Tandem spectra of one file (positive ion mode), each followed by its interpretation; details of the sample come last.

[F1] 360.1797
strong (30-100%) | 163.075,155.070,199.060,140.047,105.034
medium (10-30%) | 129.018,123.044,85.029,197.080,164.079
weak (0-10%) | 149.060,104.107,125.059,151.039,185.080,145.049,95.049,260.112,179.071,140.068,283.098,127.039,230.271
Ion formula probably C20H26NO5+. Estimated probability 0.81. Retention 0.8 min.
Chance of each structure for C20H22O5 [M+NH4]+: Di(propylene glycol) dibenzoate, CC(COCC(C)OC(=O)c1ccccc1)OC(=O)c1ccccc1 (31%); 2-(2-benzoyloxypropoxy)propyl benzoate, CC(COC(=O)c1ccccc1)OCC(C)OC(=O)c1ccccc1 (10%); 3-(3-benzoyloxypropoxy)propyl benzoate, O=C(OCCCOCCCOC(=O)c1ccccc1)c1ccccc1 (9%); 2-(1-benzoyloxypropan-2-yloxy)propyl benzoate, CC(COC(=O)c1ccccc1)OC(C)COC(=O)c1ccccc1 (4%); something else (46%)

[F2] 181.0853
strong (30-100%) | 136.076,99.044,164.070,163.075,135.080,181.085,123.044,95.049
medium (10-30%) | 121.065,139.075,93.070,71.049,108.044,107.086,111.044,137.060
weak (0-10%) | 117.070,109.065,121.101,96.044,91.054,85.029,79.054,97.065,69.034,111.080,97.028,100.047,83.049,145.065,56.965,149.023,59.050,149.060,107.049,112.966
Mass differences fit H2O to 163.075, C2H2O to 139.075, C2H4O2 to 121.065, C2H2O3 to 107.086. Composition C10H13O3+; not identified further. A better scan would help confirm this. Estimated probability 0.97. Retention 0.8 min.

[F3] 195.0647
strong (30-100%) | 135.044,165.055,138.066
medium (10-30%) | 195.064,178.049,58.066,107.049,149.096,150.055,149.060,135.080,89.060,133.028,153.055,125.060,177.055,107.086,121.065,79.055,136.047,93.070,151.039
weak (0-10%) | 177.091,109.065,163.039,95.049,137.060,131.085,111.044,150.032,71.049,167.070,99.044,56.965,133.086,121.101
Mass differences fit CH2O to 165.055, C2H2O to 153.055, CH2O2 to 149.060, C2H4O2 to 135.044. C10H11O4+; most likely C10H10O4 as [M+H]+. No structure assigned. Estimated probability 0.78. Retention 0.8 min.

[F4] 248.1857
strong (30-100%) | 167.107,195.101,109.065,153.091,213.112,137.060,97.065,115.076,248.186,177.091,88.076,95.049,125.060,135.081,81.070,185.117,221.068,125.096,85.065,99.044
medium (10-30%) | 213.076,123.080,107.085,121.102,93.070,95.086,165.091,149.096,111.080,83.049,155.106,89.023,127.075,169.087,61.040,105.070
Composition C12H26NO4+; not identified further. A better scan would help confirm this. Estimated probability 0.93. Retention 0.8 min.

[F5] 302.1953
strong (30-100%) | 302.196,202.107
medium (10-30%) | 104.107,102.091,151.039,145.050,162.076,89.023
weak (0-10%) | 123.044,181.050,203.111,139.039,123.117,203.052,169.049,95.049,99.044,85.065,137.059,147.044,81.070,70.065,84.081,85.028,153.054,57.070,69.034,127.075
Ion formula probably C15H28NO5+. Estimated probability 0.56. Retention 0.5 min.
Chance of each structure for C15H27NO5 [M+H]+: CC1(C)CC(O)CC(C)(C)N1CCOC(=O)CCC(=O)O (22%); CC1(C)CC(O)CC(C)(C)N1CCOC(=O)CCOC=O (8%); something else (70%)

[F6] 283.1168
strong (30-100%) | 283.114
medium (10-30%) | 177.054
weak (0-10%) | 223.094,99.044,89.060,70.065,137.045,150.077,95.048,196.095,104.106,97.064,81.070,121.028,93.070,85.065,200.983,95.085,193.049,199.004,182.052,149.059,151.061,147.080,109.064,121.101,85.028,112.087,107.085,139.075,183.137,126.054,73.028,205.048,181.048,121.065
Mass differences fit C6H10O5 to 121.065, C6H8O6 to 107.085. By mass alone: 104.106 C5H14NO+, 93.070 C7H9+, 89.060 C4H9O2+, 81.070 C6H9+, 70.065 C4H8N+. Possible markers: 104.106 (choline), 89.060 (polyethylene glycol unit), 70.065 (proline immonium). Retention 0.5 min.

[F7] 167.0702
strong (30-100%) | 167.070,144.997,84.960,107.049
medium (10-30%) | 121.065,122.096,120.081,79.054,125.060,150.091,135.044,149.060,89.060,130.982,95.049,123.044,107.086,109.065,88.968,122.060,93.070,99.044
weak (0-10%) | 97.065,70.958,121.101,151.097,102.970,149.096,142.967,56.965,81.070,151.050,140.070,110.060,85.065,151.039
Mass differences fit CH4O to 135.044, C2H2O to 125.060, CH2O2 to 121.065, C2H4O2 to 107.049. By mass alone: 123.044 C7H7O2+, 109.065 C7H9O+, 107.086 C8H11+, 89.060 C4H9O2+, 79.054 C6H7+. Possible markers: 89.060 (polyethylene glycol unit). Retention 0.4 min.

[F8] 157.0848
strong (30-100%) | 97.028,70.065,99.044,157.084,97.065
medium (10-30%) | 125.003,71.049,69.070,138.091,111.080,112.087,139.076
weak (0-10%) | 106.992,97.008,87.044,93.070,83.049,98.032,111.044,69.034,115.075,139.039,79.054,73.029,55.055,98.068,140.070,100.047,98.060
Mass differences fit CH2O2 to 111.080, C2H4O2 to 97.065. By mass alone: 112.087 C5H10N3+, 93.070 C7H9+, 87.044 C4H7O2+, 71.049 C4H7O+, 69.070 C5H9+. Retention 0.6 min.

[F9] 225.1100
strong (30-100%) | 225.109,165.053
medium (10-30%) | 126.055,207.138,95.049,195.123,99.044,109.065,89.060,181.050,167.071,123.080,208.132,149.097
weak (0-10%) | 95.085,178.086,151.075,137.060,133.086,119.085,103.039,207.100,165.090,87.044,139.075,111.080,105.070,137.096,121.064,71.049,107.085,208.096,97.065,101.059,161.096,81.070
Mass differences fit H2O to 207.100. C10H18NaO4+; most likely C10H18O4 as [M+Na]+. No structure assigned. A better scan would help confirm this. Estimated probability 0.88. Retention 0.5 min.

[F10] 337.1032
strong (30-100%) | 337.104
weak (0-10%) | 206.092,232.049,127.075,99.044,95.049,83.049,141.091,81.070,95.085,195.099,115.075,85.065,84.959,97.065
Ion formula probably C18H18NaO5+. A better scan would help confirm this. Estimated probability 0.60. Retention 0.8 min.

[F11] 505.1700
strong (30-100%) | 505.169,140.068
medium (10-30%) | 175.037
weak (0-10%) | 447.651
Ion formula probably C23H30NaO11+. A better scan would help confirm this. Retention 0.7 min.

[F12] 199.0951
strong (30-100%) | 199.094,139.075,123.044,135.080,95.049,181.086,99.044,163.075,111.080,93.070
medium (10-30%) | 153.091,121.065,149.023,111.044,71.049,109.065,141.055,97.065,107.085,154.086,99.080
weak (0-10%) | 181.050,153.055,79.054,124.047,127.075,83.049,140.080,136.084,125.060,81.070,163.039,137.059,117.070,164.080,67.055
By mass alone: 141.055 C7H9O3+, 107.085 C8H11+, 93.070 C7H9+, 79.054 C6H7+, 71.049 C4H7O+. Retention 0.7 min.

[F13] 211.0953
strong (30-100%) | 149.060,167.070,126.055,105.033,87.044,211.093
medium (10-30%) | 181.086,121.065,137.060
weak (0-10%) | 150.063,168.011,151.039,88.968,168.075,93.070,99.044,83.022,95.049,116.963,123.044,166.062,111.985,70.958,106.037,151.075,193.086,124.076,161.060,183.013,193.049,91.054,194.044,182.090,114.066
Mass differences fit CH2O to 181.086. C11H15O4+; most likely C11H14O4 as [M+H]+. No structure assigned. Estimated probability 0.89. Retention 0.5 min.
Chance of each structure for C11H14O4 [M+H]+: 2-(2-Hydroxyethoxy)ethyl benzoate, O=C(OCCOCCO)c1ccccc1 (48%); something else (52%)

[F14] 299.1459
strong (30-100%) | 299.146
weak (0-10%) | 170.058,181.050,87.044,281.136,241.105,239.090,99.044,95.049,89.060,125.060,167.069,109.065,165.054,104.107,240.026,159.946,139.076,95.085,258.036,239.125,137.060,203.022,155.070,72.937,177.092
Mass differences fit H2O to 281.136, C2H4O2 to 239.125. Ion formula probably C13H24NaO6+. A better scan would help confirm this. Retention 0.7 min.

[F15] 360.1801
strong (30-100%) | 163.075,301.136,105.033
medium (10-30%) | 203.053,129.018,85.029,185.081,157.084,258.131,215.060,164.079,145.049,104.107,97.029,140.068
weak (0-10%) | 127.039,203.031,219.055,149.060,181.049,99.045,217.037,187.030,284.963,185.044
Composition C20H26NO5+; not identified further. A better scan would help confirm this. Estimated probability 0.93. Retention 0.6 min.

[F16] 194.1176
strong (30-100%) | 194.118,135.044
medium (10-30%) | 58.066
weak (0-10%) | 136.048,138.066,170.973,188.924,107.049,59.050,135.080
Mass differences fit C3H9N to 135.044. Tentatively (4-carboxyphenyl)methyl-trimethylazanium, C[N+](C)(C)Cc1ccc(C(=O)O)cc1 or a related isomer (C11H16NO2, [M]+). Estimated probability 0.52. Retention 0.0 min.
Chance of each structure for C11H16NO2 [M]+: (4-carboxyphenyl)methyl-trimethylazanium, C[N+](C)(C)Cc1ccc(C(=O)O)cc1 (39%); (3-carboxyphenyl)methyl-trimethylazanium, C[N+](C)(C)Cc1cccc(C(=O)O)c1 (6%); something else (55%)

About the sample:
Species: Homo sapiens
Instrument: Q Exactive
This injection: method: C18 reverse phase, positive ESI, Q Exactive; material: oral cavity swab; time: day 6; extract: ethanol-water (9:1)
Accession: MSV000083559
